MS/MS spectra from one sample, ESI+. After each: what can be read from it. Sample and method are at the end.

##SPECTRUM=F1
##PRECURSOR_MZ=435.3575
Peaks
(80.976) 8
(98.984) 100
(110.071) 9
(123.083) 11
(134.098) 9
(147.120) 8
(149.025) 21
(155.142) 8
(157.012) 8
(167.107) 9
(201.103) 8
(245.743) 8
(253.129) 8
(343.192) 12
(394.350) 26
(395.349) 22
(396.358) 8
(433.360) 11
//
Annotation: [M+H]+ of C24H51O4P; best candidate, uncertain: Tris(2-ethylhexyl)phosphate, CCCCC(CC)COP(=O)(OCC(CC)CCCC)OCC(CC)CCCC. Elutes at 606 s.

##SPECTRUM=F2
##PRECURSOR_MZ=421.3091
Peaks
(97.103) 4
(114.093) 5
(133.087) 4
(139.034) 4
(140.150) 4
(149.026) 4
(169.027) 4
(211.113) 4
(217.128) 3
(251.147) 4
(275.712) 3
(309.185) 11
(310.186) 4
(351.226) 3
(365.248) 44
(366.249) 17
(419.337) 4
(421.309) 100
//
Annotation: Mass differences fit C4H8 to 365.248. Elutes at 614 s.

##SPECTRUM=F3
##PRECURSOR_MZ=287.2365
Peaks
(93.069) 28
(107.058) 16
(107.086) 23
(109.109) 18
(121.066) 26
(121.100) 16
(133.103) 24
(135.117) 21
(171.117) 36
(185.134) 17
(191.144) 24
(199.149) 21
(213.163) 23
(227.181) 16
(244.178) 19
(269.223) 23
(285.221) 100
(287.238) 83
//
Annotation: Likely formula C20H30O ([M+H]+, ion C20H31O+). Elutes at 617 s.
Peaks:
m/z 93.069 C7H9+
m/z 107.086 C8H11+
m/z 121.066 C8H9O+
m/z 121.100 C9H13+
m/z 133.103 C10H13+
m/z 135.117 C10H15+
m/z 171.117 C13H15+
m/z 185.134 C14H17+
m/z 191.144 C13H19O+ (C7H12 lost)
m/z 199.149 C15H19+ (C5H12O lost)
m/z 213.163 C16H21+ (C4H10O lost)
m/z 227.181 C17H23+ (C3H8O lost)
m/z 287.238 C20H31O+ precursor

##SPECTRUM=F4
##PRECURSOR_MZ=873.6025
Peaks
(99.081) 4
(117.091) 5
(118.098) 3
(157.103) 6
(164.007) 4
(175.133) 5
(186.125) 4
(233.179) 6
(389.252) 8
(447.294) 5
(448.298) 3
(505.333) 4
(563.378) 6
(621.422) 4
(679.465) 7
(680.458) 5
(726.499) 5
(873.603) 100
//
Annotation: By mass alone: 118.098 C4H12N3O+. Elutes at 625 s.

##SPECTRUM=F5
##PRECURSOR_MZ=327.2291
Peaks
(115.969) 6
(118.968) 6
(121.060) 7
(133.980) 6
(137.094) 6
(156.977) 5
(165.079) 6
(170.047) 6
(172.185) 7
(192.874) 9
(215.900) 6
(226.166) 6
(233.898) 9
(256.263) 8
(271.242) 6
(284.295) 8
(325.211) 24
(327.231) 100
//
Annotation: Best ion formula, uncertain: C20H32NaO2+. This ion alone may not settle the call. Elutes at 627 s.

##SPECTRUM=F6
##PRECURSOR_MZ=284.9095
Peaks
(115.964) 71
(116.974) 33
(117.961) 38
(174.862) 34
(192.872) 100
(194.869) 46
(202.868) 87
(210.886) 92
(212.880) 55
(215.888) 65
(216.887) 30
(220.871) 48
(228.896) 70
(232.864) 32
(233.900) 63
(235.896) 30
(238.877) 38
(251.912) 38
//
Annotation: Likely inorganic or metal-containing ion. Elutes at 656 s.

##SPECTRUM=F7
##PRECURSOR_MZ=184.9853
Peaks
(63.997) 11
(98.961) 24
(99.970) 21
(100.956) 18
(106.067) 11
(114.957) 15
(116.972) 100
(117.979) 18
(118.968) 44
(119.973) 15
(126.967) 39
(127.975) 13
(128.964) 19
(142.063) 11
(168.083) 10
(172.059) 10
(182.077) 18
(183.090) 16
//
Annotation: Likely inorganic or metal-containing ion. This scan alone may not settle the call. Elutes at 662 s.

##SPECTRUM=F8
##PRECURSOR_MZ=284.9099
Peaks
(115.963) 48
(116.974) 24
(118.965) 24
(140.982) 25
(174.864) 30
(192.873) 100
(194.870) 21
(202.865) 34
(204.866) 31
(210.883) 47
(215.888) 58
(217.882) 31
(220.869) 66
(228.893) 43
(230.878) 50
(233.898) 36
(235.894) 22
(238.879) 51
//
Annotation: Likely inorganic or metal-containing ion. Elutes at 689 s.

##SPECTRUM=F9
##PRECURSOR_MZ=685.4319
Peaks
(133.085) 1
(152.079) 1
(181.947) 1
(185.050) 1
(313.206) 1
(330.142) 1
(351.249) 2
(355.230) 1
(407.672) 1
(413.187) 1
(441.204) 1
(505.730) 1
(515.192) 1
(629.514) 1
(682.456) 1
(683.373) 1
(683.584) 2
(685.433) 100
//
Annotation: Best ion formula, uncertain: C42H63NaO4P+. This ion alone may not settle the call. Elutes at 693 s.

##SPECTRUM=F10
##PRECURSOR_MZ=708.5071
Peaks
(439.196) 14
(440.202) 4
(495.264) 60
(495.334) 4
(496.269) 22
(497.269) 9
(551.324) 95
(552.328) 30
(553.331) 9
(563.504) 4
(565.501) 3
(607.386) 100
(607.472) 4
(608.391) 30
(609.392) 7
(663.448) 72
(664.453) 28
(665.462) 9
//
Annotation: Mass differences fit C2H7N to 663.448. Tentative formulas, best first: C40H70NO9+ (94% of fragment height). Elutes at 694 s.

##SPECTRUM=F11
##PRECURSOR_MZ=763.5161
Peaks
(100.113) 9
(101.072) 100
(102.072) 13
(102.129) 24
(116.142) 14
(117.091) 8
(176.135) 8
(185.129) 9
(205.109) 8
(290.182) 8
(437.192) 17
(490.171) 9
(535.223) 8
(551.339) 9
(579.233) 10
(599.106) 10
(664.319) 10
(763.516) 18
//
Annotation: By mass alone: 116.142 C7H18N+, 102.129 C6H16N+, 101.072 C4H9N2O+, 100.113 C6H14N+. Elutes at 695 s.

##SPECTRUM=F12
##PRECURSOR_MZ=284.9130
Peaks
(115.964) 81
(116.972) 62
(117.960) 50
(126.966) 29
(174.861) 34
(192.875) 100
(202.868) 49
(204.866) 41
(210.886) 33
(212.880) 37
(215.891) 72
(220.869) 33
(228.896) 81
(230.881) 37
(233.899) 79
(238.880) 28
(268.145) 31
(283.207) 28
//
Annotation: Likely inorganic or metal-containing ion. Elutes at 753 s.

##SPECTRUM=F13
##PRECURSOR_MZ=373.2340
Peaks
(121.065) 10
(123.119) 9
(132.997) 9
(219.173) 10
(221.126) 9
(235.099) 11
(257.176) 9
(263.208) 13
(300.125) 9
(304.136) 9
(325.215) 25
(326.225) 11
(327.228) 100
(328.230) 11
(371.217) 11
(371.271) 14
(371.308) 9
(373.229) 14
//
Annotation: Mass differences fit CH2O2 to 327.228. Elutes at 781 s.

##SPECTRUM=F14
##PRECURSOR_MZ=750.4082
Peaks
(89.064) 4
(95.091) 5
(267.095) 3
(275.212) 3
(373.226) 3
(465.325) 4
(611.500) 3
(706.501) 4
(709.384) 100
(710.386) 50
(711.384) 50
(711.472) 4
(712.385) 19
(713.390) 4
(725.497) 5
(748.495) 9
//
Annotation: Tentative formulas, best first: C39H60NO13+ (63% of fragment height). Elutes at 793 s.

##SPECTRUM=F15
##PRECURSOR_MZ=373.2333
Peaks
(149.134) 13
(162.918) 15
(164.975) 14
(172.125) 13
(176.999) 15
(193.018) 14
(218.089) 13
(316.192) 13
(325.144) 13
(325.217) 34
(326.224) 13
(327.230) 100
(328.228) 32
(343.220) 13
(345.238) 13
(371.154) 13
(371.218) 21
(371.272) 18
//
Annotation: Mass differences fit CO to 345.238, CH2O to 343.220, CH2O2 to 327.230. By mass alone: 149.134 C11H17+. Elutes at 815 s.

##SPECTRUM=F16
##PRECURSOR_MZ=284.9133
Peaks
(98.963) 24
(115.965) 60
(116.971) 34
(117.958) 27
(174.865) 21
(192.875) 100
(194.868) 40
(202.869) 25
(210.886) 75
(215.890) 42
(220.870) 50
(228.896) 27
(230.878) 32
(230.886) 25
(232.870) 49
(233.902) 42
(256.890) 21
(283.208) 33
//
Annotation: Likely inorganic or metal-containing ion. Elutes at 818 s.

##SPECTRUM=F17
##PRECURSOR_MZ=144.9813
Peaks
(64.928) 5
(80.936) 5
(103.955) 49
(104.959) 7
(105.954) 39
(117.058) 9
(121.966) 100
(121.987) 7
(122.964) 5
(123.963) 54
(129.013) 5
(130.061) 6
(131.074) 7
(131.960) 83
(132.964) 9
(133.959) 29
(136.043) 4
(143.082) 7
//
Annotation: Likely inorganic or metal-containing ion. Elutes at 840 s.

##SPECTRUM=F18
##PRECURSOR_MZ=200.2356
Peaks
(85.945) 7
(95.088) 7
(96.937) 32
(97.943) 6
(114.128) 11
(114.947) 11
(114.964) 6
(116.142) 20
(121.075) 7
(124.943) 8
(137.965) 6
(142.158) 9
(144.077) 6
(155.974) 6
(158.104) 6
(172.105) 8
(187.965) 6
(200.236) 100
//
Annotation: By mass alone: 142.158 C9H20N+, 116.142 C7H18N+, 114.128 C7H16N+. Elutes at 841 s.

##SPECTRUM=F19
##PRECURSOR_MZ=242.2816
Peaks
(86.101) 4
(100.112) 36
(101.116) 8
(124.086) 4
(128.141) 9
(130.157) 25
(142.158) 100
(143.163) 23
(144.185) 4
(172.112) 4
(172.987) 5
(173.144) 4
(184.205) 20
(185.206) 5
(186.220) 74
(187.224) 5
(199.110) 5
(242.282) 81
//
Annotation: Ion formula C16H36N+; adduct and structure open. This scan alone may not settle the call. Elutes at 841 s.
Peaks:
m/z 100.112 C6H14N+
m/z 142.158 C9H20N+
m/z 184.205 C12H26N+ (C4H10 lost)
m/z 186.220 C12H28N+ (C4H8 lost)
m/z 242.282 C16H36N+ precursor

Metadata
Source given for the study: environmental samples
Mass spectrometer: maXis
Preparation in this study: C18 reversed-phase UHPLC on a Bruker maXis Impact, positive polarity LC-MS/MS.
Material: bacterial isolate
Setting: cave
Study: Cave Bacteria Metabolic Profiling
Keywords: Cave Bacteria
